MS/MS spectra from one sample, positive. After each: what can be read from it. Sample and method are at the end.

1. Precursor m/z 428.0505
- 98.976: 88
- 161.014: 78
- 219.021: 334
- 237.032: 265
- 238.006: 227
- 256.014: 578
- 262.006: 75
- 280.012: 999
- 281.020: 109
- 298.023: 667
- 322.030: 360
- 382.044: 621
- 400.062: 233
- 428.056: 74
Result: Reads as metal adduct ion. Confidence 0.63. Elutes at 0.9 min.

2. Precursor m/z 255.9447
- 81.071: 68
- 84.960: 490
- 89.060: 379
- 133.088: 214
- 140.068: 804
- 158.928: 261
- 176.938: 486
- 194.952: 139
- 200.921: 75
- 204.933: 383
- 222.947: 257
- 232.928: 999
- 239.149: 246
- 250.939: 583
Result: Reads as inorganic or metal-containing ion. Confidence 0.80. Elutes at 0.9 min.

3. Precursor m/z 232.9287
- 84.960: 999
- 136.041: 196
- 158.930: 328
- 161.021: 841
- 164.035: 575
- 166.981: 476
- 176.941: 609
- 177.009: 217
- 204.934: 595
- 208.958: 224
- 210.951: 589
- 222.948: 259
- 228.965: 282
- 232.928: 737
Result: Reads as inorganic or metal-containing ion. A better scan would help confirm this. Confidence 0.78. Elutes at 0.9 min.

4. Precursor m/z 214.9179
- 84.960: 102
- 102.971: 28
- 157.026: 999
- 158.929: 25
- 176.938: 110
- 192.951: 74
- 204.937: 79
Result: Reads as inorganic or metal-containing ion. Confidence 0.80. Elutes at 0.9 min.

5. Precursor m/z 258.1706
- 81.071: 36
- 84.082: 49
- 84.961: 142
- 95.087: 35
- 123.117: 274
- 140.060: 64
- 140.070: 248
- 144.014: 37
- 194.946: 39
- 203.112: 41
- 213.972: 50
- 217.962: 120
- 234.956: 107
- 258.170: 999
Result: The ion is C13H24NO4+. A better scan would help confirm this. Elutes at 0.9 min.

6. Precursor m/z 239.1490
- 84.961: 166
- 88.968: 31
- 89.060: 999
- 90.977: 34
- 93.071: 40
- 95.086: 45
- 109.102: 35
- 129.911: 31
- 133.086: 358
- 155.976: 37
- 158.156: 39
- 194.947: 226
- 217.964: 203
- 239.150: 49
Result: Likely pentaethylene glycol, OCCOCCOCCOCCOCCO (C10H22O6, [M+H]+). Likely class: Organooxygen compounds. Confidence 0.75. Elutes at 0.9 min.
Peak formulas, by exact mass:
89.060 = C4H9O2+
95.086 = C7H11+
133.086 = C6H13O3+
239.150 = precursor
Candidates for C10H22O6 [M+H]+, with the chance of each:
pentaethylene glycol, OCCOCCOCCOCCOCCO: 0.75
none of these: 0.25

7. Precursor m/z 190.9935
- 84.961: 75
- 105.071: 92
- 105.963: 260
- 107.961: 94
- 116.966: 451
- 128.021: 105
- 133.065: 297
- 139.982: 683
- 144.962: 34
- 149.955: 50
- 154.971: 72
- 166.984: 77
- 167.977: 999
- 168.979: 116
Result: Reads as inorganic or metal-containing ion. Confidence 0.80. Elutes at 1.0 min.

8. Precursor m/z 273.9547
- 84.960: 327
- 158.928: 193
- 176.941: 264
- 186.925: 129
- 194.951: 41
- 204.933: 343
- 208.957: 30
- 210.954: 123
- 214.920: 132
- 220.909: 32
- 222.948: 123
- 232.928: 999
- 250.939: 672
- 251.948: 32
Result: Reads as inorganic or metal-containing ion. Confidence 0.80. Elutes at 1.0 min.

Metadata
Source: Zea mays
MS platform: Q-Exactive
Preparation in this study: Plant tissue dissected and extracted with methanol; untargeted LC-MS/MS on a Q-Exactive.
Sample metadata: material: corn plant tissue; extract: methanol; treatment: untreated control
Project: Corn-Bacillus Interaction V
Repository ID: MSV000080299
